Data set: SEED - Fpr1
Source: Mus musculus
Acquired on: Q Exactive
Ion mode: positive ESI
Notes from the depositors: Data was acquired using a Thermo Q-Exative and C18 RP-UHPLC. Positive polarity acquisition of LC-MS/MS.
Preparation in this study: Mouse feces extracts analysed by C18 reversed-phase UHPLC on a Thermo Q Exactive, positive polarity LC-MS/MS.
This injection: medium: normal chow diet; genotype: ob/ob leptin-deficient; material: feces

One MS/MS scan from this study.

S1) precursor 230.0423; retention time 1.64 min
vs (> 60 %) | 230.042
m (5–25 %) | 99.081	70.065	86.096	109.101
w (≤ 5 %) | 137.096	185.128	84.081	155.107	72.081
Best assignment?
Ion formula probably C10H9NNaO4+. Another ion of the same compound would help confirm this.
